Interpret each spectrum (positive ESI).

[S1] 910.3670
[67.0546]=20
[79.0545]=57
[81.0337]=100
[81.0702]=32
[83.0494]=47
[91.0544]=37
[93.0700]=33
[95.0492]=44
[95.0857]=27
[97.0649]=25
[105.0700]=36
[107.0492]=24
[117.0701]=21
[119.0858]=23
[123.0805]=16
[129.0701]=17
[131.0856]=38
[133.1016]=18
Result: Fragments with one fitting formula: 131.0856 C10H11+, 129.0701 C10H9+, 123.0805 C8H11O+, 119.0858 C9H11+, 117.0701 C9H9+, 107.0492 C7H7O+, 105.0700 C8H9+, 97.0649 C6H9O+, 95.0857 C7H11+, 95.0492 C6H7O+, 93.0700 C7H9+, 91.0544 C7H7+, 83.0494 C5H7O+, 81.0702 C6H9+, 81.0337 C5H5O+, 79.0545 C6H7+, 67.0546 C5H7+. Often a marker: 91.0544 (benzyl or tropylium); isomers are possible. RT = 4.6 min

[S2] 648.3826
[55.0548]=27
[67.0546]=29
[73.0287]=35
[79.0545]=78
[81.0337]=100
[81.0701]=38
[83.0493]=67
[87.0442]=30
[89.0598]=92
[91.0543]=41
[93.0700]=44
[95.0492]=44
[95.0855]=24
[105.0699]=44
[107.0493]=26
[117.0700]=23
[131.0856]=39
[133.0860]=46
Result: Fragments with one fitting formula: 131.0856 C10H11+, 117.0700 C9H9+, 107.0493 C7H7O+, 105.0699 C8H9+, 95.0855 C7H11+, 95.0492 C6H7O+, 93.0700 C7H9+, 91.0543 C7H7+, 89.0598 C4H9O2+, 87.0442 C4H7O2+, 83.0493 C5H7O+, 81.0701 C6H9+, 81.0337 C5H5O+, 79.0545 C6H7+, 73.0287 C3H5O2+, 67.0546 C5H7+, 55.0548 C4H7+. Often a marker: 91.0543 (benzyl or tropylium), 89.0598 (polyethylene glycol unit); isomers are possible. Formula candidates: C32H55N3NaO9+ (100% of fragment height). RT = 4.7 min

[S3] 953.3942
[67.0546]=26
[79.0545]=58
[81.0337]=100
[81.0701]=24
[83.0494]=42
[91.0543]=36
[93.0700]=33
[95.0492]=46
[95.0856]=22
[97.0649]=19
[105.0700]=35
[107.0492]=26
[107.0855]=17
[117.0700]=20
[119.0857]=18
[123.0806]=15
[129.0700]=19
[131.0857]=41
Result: Fragments with one fitting formula: 131.0857 C10H11+, 129.0700 C10H9+, 123.0806 C8H11O+, 119.0857 C9H11+, 117.0700 C9H9+, 107.0855 C8H11+, 107.0492 C7H7O+, 105.0700 C8H9+, 97.0649 C6H9O+, 95.0856 C7H11+, 95.0492 C6H7O+, 93.0700 C7H9+, 91.0543 C7H7+, 83.0494 C5H7O+, 81.0701 C6H9+, 81.0337 C5H5O+, 79.0545 C6H7+, 67.0546 C5H7+. Often a marker: 91.0543 (benzyl or tropylium); isomers are possible. RT = 4.7 min

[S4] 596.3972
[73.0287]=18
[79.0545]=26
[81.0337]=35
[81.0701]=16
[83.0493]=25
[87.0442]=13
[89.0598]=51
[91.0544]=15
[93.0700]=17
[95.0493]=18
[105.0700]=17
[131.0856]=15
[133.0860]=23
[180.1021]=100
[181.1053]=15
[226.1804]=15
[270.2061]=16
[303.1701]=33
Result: Fragments with one fitting formula: 131.0856 C10H11+, 105.0700 C8H9+, 95.0493 C6H7O+, 93.0700 C7H9+, 91.0544 C7H7+, 89.0598 C4H9O2+, 87.0442 C4H7O2+, 83.0493 C5H7O+, 81.0701 C6H9+, 81.0337 C5H5O+, 79.0545 C6H7+, 73.0287 C3H5O2+. Often a marker: 89.0598 (polyethylene glycol unit); isomers are possible. RT = 4.7 min

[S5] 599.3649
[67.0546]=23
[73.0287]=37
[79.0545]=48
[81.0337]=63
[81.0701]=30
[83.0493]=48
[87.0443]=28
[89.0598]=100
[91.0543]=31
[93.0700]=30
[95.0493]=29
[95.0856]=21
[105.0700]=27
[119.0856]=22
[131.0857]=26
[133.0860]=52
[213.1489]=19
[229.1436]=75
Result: Ion formula probably C28H55O13+. This ion alone may not settle the call. Confidence 0.76. RT = 4.7 min.
Peak formulas, by exact mass: m/z 229.1436 C12H21O4+; m/z 213.1489 C12H21O3+; m/z 131.0857 C10H11+; m/z 119.0856 C9H11+; m/z 105.0700 C8H9+; m/z 95.0856 C7H11+; m/z 95.0493 C6H7O+; m/z 93.0700 C7H9+; m/z 91.0543 C7H7+; m/z 89.0598 C4H9O2+; m/z 87.0443 C4H7O2+; m/z 83.0493 C5H7O+; m/z 81.0701 C6H9+; m/z 81.0337 C5H5O+; m/z 79.0545 C6H7+; m/z 73.0287 C3H5O2+; m/z 67.0546 C5H7+

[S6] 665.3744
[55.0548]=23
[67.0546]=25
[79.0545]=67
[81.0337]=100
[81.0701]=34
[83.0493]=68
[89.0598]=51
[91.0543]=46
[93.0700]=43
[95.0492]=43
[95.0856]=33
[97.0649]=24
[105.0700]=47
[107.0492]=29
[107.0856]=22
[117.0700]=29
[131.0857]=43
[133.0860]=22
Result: Formula candidates: C32H57O14+ (100% of fragment height). The first would be C32H56O14 as [M+H]+. Under C32H57O14+: peaks explained: 131.0857 C10H11+, 117.0700 C9H9+, 107.0856 C8H11+, 107.0492 C7H7O+, 105.0700 C8H9+, 97.0649 C6H9O+, 95.0856 C7H11+, 95.0492 C6H7O+, 93.0700 C7H9+, 91.0543 C7H7+, 89.0598 C4H9O2+, 83.0493 C5H7O+, 81.0701 C6H9+, 81.0337 C5H5O+, 79.0545 C6H7+, 67.0546 C5H7+, 55.0548 C4H7+. RT = 4.7 min

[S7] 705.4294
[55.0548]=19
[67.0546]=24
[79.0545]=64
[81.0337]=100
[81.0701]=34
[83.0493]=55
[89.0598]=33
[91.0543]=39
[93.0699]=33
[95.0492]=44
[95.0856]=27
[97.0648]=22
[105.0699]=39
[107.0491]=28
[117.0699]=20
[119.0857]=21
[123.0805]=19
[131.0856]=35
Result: Fragments with one fitting formula: 131.0856 C10H11+, 123.0805 C8H11O+, 119.0857 C9H11+, 117.0699 C9H9+, 107.0491 C7H7O+, 105.0699 C8H9+, 97.0648 C6H9O+, 95.0856 C7H11+, 95.0492 C6H7O+, 93.0699 C7H9+, 91.0543 C7H7+, 89.0598 C4H9O2+, 83.0493 C5H7O+, 81.0701 C6H9+, 81.0337 C5H5O+, 79.0545 C6H7+, 67.0546 C5H7+, 55.0548 C4H7+. Often a marker: 91.0543 (benzyl or tropylium), 89.0598 (polyethylene glycol unit); isomers are possible. RT = 4.7 min

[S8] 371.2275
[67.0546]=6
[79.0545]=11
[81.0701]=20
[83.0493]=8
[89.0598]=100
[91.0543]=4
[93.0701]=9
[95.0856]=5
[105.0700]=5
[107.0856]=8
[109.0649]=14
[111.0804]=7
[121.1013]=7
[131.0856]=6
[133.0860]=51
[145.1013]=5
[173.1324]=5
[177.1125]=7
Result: Ion formula probably C16H35O9+. Possibly formed in the source. Confidence 0.83. RT = 4.8 min.
Peak formulas, by exact mass: m/z 173.1324 C13H17+; m/z 145.1013 C11H13+; m/z 131.0856 C10H11+; m/z 121.1013 C9H13+; m/z 111.0804 C7H11O+; m/z 109.0649 C7H9O+; m/z 107.0856 C8H11+; m/z 105.0700 C8H9+; m/z 95.0856 C7H11+; m/z 93.0701 C7H9+; m/z 91.0543 C7H7+; m/z 89.0598 C4H9O2+; m/z 83.0493 C5H7O+; m/z 81.0701 C6H9+; m/z 79.0545 C6H7+; m/z 67.0546 C5H7+

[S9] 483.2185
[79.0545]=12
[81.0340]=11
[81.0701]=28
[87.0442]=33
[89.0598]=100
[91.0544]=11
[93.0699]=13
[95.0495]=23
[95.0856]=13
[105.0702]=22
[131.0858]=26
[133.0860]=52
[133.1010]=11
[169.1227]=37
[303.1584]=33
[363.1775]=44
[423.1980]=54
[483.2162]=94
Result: Neutral losses: C2H4O2 to 423.1980. Formula candidates: C19H35N2O12+ (97% of fragment height). Under C19H35N2O12+: assigned ions: 423.1980 C17H31N2O10+, 363.1775 C15H27N2O8+, 303.1584 C18H23O4+, 169.1227 C10H17O2+, 131.0858 C10H11+, 105.0702 C8H9+, 95.0856 C7H11+, 95.0495 C6H7O+, 93.0699 C7H9+, 91.0544 C7H7+, 89.0598 C4H9O2+, 87.0442 C4H7O2+, 81.0701 C6H9+, 81.0340 C5H5O+, 79.0545 C6H7+. RT = 4.9 min

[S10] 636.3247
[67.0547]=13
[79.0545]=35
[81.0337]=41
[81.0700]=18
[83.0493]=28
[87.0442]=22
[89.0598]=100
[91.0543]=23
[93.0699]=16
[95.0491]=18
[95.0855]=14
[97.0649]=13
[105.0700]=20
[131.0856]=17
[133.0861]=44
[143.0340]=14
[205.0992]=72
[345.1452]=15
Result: Fragments with one fitting formula: 143.0340 C6H7O4+, 131.0856 C10H11+, 105.0700 C8H9+, 97.0649 C6H9O+, 95.0855 C7H11+, 95.0491 C6H7O+, 93.0699 C7H9+, 91.0543 C7H7+, 89.0598 C4H9O2+, 87.0442 C4H7O2+, 83.0493 C5H7O+, 81.0700 C6H9+, 81.0337 C5H5O+, 79.0545 C6H7+, 67.0547 C5H7+. Often a marker: 91.0543 (benzyl or tropylium), 89.0598 (polyethylene glycol unit); isomers are possible. Formula candidates: C33H47N3NaO8+ (100% of fragment height). RT = 5.1 min

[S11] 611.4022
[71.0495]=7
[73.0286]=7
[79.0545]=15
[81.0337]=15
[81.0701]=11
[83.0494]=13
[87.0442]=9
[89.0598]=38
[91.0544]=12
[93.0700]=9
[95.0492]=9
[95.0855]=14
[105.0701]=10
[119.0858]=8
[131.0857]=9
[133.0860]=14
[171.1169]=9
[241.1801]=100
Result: Ion formula probably C30H59O12+. This ion alone may not settle the call. Confidence 0.61. RT = 5.1 min.
Peak formulas, by exact mass: m/z 241.1801 C14H25O3+; m/z 171.1169 C13H15+; m/z 131.0857 C10H11+; m/z 119.0858 C9H11+; m/z 105.0701 C8H9+; m/z 95.0855 C7H11+; m/z 95.0492 C6H7O+; m/z 93.0700 C7H9+; m/z 91.0544 C7H7+; m/z 89.0598 C4H9O2+; m/z 87.0442 C4H7O2+; m/z 83.0494 C5H7O+; m/z 81.0701 C6H9+; m/z 81.0337 C5H5O+; m/z 79.0545 C6H7+; m/z 73.0286 C3H5O2+; m/z 71.0495 C4H7O+

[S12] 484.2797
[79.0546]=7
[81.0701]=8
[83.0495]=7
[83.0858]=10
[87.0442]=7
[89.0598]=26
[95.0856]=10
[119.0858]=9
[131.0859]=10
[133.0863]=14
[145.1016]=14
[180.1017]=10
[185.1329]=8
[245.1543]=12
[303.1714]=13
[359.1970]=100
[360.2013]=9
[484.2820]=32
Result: Fragments with one fitting formula: 145.1016 C11H13+, 131.0859 C10H11+, 119.0858 C9H11+, 95.0856 C7H11+, 89.0598 C4H9O2+, 87.0442 C4H7O2+, 83.0858 C6H11+, 83.0495 C5H7O+, 81.0701 C6H9+, 79.0546 C6H7+. Often a marker: 89.0598 (polyethylene glycol unit); isomers are possible. RT = 5.1 min

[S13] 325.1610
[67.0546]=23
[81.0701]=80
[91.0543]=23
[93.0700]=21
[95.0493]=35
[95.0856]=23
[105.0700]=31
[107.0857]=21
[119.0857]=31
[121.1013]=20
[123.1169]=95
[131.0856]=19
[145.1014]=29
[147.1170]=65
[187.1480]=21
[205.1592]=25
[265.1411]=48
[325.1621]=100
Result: Ion C15H26NaO6+, likely [M+Na]+ of C15H26O6; structure open. Confidence 0.78. RT = 5.4 min.
Peak formulas, by exact mass: m/z 325.1621 precursor; m/z 265.1411 C13H22NaO4+ (C2H4O2 lost); m/z 205.1592 C14H21O+; m/z 187.1480 C14H19+; m/z 147.1170 C11H15+; m/z 145.1014 C11H13+; m/z 131.0856 C10H11+; m/z 123.1169 C9H15+; m/z 121.1013 C9H13+; m/z 119.0857 C9H11+; m/z 107.0857 C8H11+; m/z 105.0700 C8H9+; m/z 95.0856 C7H11+; m/z 95.0493 C6H7O+; m/z 93.0700 C7H9+; m/z 91.0543 C7H7+; m/z 81.0701 C6H9+; m/z 67.0546 C5H7+

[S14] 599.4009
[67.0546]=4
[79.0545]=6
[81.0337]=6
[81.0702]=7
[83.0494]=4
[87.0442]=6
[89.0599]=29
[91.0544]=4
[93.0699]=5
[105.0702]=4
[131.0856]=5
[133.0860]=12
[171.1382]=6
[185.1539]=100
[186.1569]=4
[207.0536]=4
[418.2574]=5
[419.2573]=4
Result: Fragments with one fitting formula: 171.1382 C10H19O2+, 131.0856 C10H11+, 93.0699 C7H9+, 89.0599 C4H9O2+, 87.0442 C4H7O2+, 81.0702 C6H9+, 81.0337 C5H5O+, 79.0545 C6H7+. Often a marker: 89.0599 (polyethylene glycol unit); isomers are possible. RT = 5.7 min

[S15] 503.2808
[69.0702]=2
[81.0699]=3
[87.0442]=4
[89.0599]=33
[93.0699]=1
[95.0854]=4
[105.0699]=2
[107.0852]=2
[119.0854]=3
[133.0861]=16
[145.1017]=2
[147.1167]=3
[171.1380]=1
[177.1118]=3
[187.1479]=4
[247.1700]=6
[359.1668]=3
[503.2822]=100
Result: Ion formula probably C23H44NaO10+. This ion alone may not settle the call. Confidence 0.74. RT = 5.8 min.
Peak formulas, by exact mass: m/z 503.2822 precursor; m/z 359.1668 C15H28NaO8+; m/z 247.1700 C16H23O2+; m/z 187.1479 C14H19+; m/z 171.1380 C10H19O2+; m/z 147.1167 C11H15+; m/z 145.1017 C11H13+; m/z 119.0854 C9H11+; m/z 107.0852 C8H11+; m/z 105.0699 C8H9+; m/z 95.0854 C7H11+; m/z 93.0699 C7H9+; m/z 89.0599 C4H9O2+; m/z 87.0442 C4H7O2+; m/z 81.0699 C6H9+; m/z 69.0702 C5H9+

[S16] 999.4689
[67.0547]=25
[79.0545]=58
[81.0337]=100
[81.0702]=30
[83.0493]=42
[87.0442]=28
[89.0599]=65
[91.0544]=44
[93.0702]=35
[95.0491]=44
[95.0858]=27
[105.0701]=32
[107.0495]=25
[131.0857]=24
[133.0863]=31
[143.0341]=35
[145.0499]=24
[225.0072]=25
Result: Fragments with one fitting formula: 145.0499 C6H9O4+, 143.0341 C6H7O4+, 131.0857 C10H11+, 107.0495 C7H7O+, 105.0701 C8H9+, 95.0858 C7H11+, 95.0491 C6H7O+, 93.0702 C7H9+, 91.0544 C7H7+, 89.0599 C4H9O2+, 87.0442 C4H7O2+, 83.0493 C5H7O+, 81.0702 C6H9+, 81.0337 C5H5O+, 79.0545 C6H7+, 67.0547 C5H7+. Often a marker: 91.0544 (benzyl or tropylium), 89.0599 (polyethylene glycol unit); isomers are possible. RT = 5.9 min

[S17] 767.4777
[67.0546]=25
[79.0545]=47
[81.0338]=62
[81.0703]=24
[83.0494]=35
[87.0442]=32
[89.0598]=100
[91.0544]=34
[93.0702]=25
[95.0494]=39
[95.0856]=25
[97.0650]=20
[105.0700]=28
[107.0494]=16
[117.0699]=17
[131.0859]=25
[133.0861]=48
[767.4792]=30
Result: Ion formula probably C36H72NaO15+. This ion alone may not settle the call. Confidence 0.71. RT = 6.0 min.
Peak formulas, by exact mass: m/z 767.4792 precursor; m/z 131.0859 C10H11+; m/z 117.0699 C9H9+; m/z 107.0494 C7H7O+; m/z 105.0700 C8H9+; m/z 97.0650 C6H9O+; m/z 95.0856 C7H11+; m/z 95.0494 C6H7O+; m/z 93.0702 C7H9+; m/z 91.0544 C7H7+; m/z 89.0598 C4H9O2+; m/z 87.0442 C4H7O2+; m/z 83.0494 C5H7O+; m/z 81.0703 C6H9+; m/z 81.0338 C5H5O+; m/z 79.0545 C6H7+; m/z 67.0546 C5H7+

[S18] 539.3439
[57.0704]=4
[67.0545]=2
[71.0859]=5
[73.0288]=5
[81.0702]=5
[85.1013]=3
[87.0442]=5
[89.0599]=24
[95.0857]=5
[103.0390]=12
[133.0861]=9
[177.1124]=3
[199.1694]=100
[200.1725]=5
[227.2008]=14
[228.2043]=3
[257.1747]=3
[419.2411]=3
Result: Fragments with one fitting formula: 103.0390 C4H7O3+, 89.0599 C4H9O2+, 87.0442 C4H7O2+, 81.0702 C6H9+, 73.0288 C3H5O2+, 71.0859 C5H11+. Often a marker: 89.0599 (polyethylene glycol unit); isomers are possible. Formula candidates: C27H47N4O7+ (93% of fragment height). RT = 6.1 min

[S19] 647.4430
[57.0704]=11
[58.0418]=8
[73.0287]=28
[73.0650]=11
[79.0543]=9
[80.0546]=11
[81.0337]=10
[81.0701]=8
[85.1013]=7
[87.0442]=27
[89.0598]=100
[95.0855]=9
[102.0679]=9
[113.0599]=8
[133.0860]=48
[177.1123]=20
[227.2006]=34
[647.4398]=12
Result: Fragments with one fitting formula: 113.0599 C6H9O2+, 95.0855 C7H11+, 89.0598 C4H9O2+, 87.0442 C4H7O2+, 85.1013 C6H13+, 81.0701 C6H9+, 81.0337 C5H5O+, 79.0543 C6H7+, 73.0650 C4H9O+, 73.0287 C3H5O2+, 57.0704 C4H9+. Often a marker: 89.0598 (polyethylene glycol unit); isomers are possible. RT = 6.2 min

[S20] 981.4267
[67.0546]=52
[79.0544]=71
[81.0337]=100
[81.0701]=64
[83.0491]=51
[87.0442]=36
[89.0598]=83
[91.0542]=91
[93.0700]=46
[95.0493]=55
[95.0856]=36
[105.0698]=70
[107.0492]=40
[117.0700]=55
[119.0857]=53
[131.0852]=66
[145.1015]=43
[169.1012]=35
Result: Fragments with one fitting formula: 169.1012 C13H13+, 145.1015 C11H13+, 131.0852 C10H11+, 119.0857 C9H11+, 117.0700 C9H9+, 107.0492 C7H7O+, 105.0698 C8H9+, 95.0856 C7H11+, 95.0493 C6H7O+, 93.0700 C7H9+, 91.0542 C7H7+, 89.0598 C4H9O2+, 87.0442 C4H7O2+, 83.0491 C5H7O+, 81.0701 C6H9+, 81.0337 C5H5O+, 79.0544 C6H7+, 67.0546 C5H7+. Often a marker: 91.0542 (benzyl or tropylium), 89.0598 (polyethylene glycol unit); isomers are possible. RT = 6.2 min

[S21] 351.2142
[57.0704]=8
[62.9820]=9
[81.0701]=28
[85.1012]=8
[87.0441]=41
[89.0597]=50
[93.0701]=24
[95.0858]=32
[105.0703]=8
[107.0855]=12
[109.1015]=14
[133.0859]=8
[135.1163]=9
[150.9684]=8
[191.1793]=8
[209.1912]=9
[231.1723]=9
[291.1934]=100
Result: Ion C18H32NaO5+, likely [M+Na]+ of C18H32O5; structure open. A better scan would help confirm this. Confidence 0.88. RT = 6.2 min.
Peak formulas, by exact mass: m/z 291.1934 C16H28NaO3+ (C2H4O2 lost); m/z 231.1723 C14H24NaO+; m/z 191.1793 C14H23+; m/z 135.1163 C10H15+; m/z 109.1015 C8H13+; m/z 107.0855 C8H11+; m/z 105.0703 C8H9+; m/z 95.0858 C7H11+; m/z 93.0701 C7H9+; m/z 87.0441 C4H7O2+; m/z 85.1012 C6H13+; m/z 81.0701 C6H9+; m/z 57.0704 C4H9+

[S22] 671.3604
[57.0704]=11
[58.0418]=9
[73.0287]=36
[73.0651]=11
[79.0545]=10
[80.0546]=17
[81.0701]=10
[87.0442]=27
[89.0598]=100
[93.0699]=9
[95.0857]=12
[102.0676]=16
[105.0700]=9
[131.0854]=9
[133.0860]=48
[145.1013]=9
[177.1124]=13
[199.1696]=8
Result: Fragments with one fitting formula: 145.1013 C11H13+, 131.0854 C10H11+, 105.0700 C8H9+, 95.0857 C7H11+, 93.0699 C7H9+, 89.0598 C4H9O2+, 87.0442 C4H7O2+, 81.0701 C6H9+, 79.0545 C6H7+, 73.0651 C4H9O+, 73.0287 C3H5O2+, 57.0704 C4H9+. Often a marker: 89.0598 (polyethylene glycol unit); isomers are possible. Formula candidates: C38H55O8S+ (95% of fragment height); C32H56NaO13+ (95% of fragment height). RT = 6.2 min

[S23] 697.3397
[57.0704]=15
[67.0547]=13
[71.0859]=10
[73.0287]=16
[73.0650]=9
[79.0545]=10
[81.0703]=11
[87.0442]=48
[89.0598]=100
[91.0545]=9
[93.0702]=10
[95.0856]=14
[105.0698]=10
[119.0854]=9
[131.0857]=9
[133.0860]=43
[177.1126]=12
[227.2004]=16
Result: Fragments with one fitting formula: 131.0857 C10H11+, 119.0854 C9H11+, 105.0698 C8H9+, 95.0856 C7H11+, 93.0702 C7H9+, 91.0545 C7H7+, 89.0598 C4H9O2+, 87.0442 C4H7O2+, 81.0703 C6H9+, 79.0545 C6H7+, 73.0650 C4H9O+, 73.0287 C3H5O2+, 71.0859 C5H11+, 67.0547 C5H7+, 57.0704 C4H9+. Often a marker: 89.0598 (polyethylene glycol unit); isomers are possible. Formula candidates: C33H54NaO14+ (100% of fragment height). RT = 6.9 min

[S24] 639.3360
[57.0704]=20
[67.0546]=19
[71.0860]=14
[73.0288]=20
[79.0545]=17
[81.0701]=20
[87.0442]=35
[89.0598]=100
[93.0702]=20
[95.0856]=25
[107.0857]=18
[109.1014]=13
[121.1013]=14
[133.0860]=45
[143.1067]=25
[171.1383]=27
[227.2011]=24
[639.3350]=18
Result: Formula candidates: C33H51O12+ (100% of fragment height). The first would be C33H50O12 as [M+H]+. Under C33H51O12+: fragment formulas: 227.2011 C14H27O2+, 171.1383 C10H19O2+, 143.1067 C8H15O2+, 121.1013 C9H13+, 109.1014 C8H13+, 107.0857 C8H11+, 95.0856 C7H11+, 93.0702 C7H9+, 89.0598 C4H9O2+, 87.0442 C4H7O2+, 81.0701 C6H9+, 79.0545 C6H7+, 73.0288 C3H5O2+, 71.0860 C5H11+, 67.0546 C5H7+, 57.0704 C4H9+. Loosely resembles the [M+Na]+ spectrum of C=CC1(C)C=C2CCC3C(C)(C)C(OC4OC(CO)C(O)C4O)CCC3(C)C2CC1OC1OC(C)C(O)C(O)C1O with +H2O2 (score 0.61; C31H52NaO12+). RT = 7.1 min

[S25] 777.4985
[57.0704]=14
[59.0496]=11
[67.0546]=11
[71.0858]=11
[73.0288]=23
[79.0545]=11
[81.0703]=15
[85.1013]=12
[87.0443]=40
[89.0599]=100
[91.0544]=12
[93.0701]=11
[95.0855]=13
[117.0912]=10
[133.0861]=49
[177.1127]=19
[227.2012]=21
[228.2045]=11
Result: Fragments with one fitting formula: 117.0912 C6H13O2+, 95.0855 C7H11+, 93.0701 C7H9+, 91.0544 C7H7+, 89.0599 C4H9O2+, 87.0443 C4H7O2+, 85.1013 C6H13+, 81.0703 C6H9+, 79.0545 C6H7+, 73.0288 C3H5O2+, 71.0858 C5H11+, 67.0546 C5H7+, 59.0496 C3H7O+, 57.0704 C4H9+. Often a marker: 89.0599 (polyethylene glycol unit); isomers are possible. RT = 7.1 min

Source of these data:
Organism: Homo sapiens
Mass spectrometer: Q Exactive
Preparation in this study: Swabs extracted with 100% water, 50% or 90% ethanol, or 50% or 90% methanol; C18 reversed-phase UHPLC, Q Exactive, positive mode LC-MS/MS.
Extract: 50% methanol
Swab type: S1
Method: C18 RP-UHPLC Q Exactive positive
Material: feces
Data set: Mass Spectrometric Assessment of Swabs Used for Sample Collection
Tags: Swab, metabolomics, GNPS, feces
